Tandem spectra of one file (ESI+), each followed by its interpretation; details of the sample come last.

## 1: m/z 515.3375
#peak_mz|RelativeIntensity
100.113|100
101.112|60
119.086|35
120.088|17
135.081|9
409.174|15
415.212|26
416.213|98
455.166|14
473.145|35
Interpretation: Low-mass fragments fit 135.081 C9H11O+, 119.086 C9H11+, 100.113 C6H14N+. It comes off at 46 s.

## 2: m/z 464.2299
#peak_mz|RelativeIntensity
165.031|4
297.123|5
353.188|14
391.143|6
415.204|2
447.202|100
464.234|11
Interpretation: Mass differences fit NH3 to 447.202. Tentative formulas, best first: C25H35KN3O3+ (81% of fragment height); C28H31N3NaO2+ (81% of fragment height). Top candidate: [M+K]+ of C25H35N3O3. Assuming C25H35KN3O3+: assigned ions: 447.202 C25H32KN2O3+, 391.143 C21H24KN2O3+, 165.031 C7H10KO2+. It comes off at 48 s.

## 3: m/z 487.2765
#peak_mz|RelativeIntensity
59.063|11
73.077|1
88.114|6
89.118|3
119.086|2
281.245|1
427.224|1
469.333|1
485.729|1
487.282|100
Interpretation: Low-mass fragments fit 119.086 C9H11+. It comes off at 48 s.

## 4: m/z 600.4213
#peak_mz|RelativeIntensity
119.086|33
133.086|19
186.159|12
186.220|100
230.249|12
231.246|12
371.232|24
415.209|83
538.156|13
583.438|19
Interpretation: Low-mass fragments fit 119.086 C9H11+. It comes off at 49 s.

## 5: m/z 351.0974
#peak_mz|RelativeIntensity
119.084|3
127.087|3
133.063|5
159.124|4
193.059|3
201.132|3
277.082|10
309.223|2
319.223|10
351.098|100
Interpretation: Best ion formula, uncertain: C19H20KO4+. Another ion of the same compound would help confirm this. It comes off at 63 s.

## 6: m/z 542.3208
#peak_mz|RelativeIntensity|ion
104.107|2|C5H14NO+
184.072|8|C5H15NO4P+
230.246|3|C14H32NO+
327.202|2|
337.264|2|
483.249|8|C25H40O7P+ (C3H9N lost)
524.312|3|C28H47NO6P+ (H2O lost)
525.175|15|
525.400|4|
542.321|100|C28H49NO7P+ precursor
Interpretation: Best ion formula, uncertain: C28H49NO7P+. Confidence 0.54. It comes off at 64 s.

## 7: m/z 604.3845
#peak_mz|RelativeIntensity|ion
88.115|15|
100.113|17|
177.125|34|
190.132|16|
207.097|25|
207.104|20|C15H13N+•
263.163|100|C16H23O3+
273.133|16|C13H21O6+
531.294|65|C30H43O8+ (C4H11N lost)
587.415|29|
Interpretation: Best ion formula, uncertain: C34H54NO8+. Confidence 0.73. It comes off at 64 s.

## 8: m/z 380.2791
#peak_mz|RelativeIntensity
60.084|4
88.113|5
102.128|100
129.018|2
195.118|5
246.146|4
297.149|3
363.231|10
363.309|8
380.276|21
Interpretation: Tentative formulas, best first: C22H38NO4+ (42% of fragment height). Assuming C22H38NO4+: main product ions: 195.118 C15H15+, 102.128 C6H16N+, 88.113 C5H14N+. It comes off at 71 s.

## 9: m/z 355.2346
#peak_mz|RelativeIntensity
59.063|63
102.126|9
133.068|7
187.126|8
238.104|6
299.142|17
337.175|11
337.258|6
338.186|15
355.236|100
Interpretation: Best ion formula, uncertain: C22H31N2O2+. Another ion of the same compound would help confirm this. It comes off at 75 s.

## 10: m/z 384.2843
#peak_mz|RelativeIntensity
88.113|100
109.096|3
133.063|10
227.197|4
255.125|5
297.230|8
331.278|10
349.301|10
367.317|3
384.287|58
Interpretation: Low-mass fragments fit 88.113 C5H14N+. Tentative formulas, best first: C20H38N3O4+ (45% of fragment height). It comes off at 76 s.

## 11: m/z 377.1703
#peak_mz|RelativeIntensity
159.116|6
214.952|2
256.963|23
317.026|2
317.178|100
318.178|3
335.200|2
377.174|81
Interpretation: Best ion formula, uncertain: C22H26NaO4+. Another ion of the same compound would help confirm this. Much of the strong signal is not assigned to this ion. It comes off at 86 s.

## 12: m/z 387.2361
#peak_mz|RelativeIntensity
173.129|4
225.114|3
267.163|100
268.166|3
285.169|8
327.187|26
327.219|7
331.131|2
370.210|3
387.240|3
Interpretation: Tentative formulas, best first: C21H31N4O3+ (65% of fragment height). It comes off at 86 s.

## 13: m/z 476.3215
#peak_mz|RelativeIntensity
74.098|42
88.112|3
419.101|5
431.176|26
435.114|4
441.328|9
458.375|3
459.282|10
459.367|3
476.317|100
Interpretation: Low-mass fragments fit 88.112 C5H14N+, 74.098 C4H12N+. It comes off at 86 s.

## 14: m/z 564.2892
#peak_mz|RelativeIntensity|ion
119.086|31|C9H11+
133.064|5|C9H9O+
279.122|10|C15H19O5+
413.190|12|
427.176|4|C24H27O7+
529.430|4|
547.265|100|C33H39O7+ (NH3 lost)
564.292|50|C33H42NO7+ precursor
Interpretation: Best ion formula, uncertain: C33H42NO7+. Confidence 0.57. It comes off at 86 s.

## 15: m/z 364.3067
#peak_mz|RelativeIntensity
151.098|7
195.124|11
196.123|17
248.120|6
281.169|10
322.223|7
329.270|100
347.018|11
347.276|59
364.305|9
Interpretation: Mass differences fit H2O + NH3 to 329.270. It comes off at 104 s.

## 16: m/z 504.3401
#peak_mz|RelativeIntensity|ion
104.107|2|C5H14NO+
313.120|2|
314.118|2|
443.848|1|
445.267|42|C21H43NaO6P+ (C3H9N lost)
447.191|1|
448.197|4|
502.736|2|
504.339|100|C24H52NNaO6P+ precursor
Interpretation: Best ion formula, uncertain: C24H52NNaO6P+. Likely class: Glycerophospholipids. Confidence 0.62. It comes off at 114 s.

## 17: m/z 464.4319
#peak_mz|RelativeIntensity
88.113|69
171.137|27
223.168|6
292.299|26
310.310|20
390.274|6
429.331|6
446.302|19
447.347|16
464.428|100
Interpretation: Low-mass fragments fit 88.113 C5H14N+. It comes off at 127 s.

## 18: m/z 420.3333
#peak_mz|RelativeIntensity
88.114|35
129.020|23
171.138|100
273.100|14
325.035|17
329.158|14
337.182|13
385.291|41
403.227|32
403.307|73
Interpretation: Best ion formula, uncertain: C22H46NO6+. This scan alone may not settle the call. It comes off at 139 s.

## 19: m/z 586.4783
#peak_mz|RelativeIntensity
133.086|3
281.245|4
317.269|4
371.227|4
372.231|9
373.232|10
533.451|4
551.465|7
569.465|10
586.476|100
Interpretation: No confident match or formula. It comes off at 143 s.

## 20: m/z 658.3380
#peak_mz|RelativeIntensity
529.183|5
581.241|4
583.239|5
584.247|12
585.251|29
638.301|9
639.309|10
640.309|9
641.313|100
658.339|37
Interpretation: Mass differences fit NH3 to 641.313. Tentative formulas, best first: C32H52NO13+ (53% of fragment height); C36H52NO8S+ (51% of fragment height). It comes off at 153 s.

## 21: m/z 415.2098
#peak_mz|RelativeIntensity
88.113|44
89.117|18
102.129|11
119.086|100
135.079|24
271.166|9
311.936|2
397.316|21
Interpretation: Low-mass fragments fit 119.086 C9H11+, 102.129 C6H16N+, 88.113 C5H14N+. It comes off at 176 s.

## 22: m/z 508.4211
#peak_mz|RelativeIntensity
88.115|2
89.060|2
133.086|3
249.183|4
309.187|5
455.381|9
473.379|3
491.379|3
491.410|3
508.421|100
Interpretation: Low-mass fragments fit 89.060 C4H9O2+. It comes off at 176 s.

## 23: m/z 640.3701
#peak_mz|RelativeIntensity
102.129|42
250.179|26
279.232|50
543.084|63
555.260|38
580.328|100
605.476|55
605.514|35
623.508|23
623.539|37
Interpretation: Low-mass fragments fit 102.129 C6H16N+. It comes off at 177 s.

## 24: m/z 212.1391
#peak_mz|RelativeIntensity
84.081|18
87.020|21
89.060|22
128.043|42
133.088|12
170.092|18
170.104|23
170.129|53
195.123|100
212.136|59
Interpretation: Mass differences fit C2H2O to 170.129, C3H6 to 170.092. Low-mass fragments fit 89.060 C4H9O2+, 84.081 C5H10N+. It comes off at 178 s.

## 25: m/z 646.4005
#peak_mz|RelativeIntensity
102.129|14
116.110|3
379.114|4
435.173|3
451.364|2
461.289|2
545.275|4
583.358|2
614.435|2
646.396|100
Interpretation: Low-mass fragments fit 102.129 C6H16N+. It comes off at 180 s.

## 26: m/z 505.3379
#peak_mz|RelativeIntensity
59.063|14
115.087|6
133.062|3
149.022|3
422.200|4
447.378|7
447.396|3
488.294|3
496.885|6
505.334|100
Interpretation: Low-mass fragments fit 115.087 C5H11N2O+. It comes off at 222 s.

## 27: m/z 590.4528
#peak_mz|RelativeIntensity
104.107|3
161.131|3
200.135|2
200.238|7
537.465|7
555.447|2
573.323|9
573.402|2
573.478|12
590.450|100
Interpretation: Low-mass fragments fit 104.107 C5H14NO+. It comes off at 241 s.

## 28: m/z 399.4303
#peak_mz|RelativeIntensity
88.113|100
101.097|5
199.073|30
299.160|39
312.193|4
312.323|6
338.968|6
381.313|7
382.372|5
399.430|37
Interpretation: Low-mass fragments fit 101.097 C6H13O+, 88.113 C5H14N+. It comes off at 261 s.

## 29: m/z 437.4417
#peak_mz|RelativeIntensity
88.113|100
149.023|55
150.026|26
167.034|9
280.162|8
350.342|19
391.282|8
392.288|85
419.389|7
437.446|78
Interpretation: Best ion formula, uncertain: C28H57N2O+. This scan alone may not settle the call. It comes off at 262 s.

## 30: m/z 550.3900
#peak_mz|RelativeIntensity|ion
165.090|100|C10H13O2+
205.121|3|
429.373|31|
490.258|5|
497.432|2|
515.445|2|
533.452|9|
550.392|73|C32H56NO4S+ precursor
Interpretation: Best ion formula, uncertain: C32H56NO4S+. Likely class: Prenol lipids. Confidence 0.87. It comes off at 266 s.

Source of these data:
Sample origin: Homo sapiens
Material: plasma
Clinical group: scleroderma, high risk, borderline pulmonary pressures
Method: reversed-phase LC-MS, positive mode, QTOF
Treatment: peak exercise
Title: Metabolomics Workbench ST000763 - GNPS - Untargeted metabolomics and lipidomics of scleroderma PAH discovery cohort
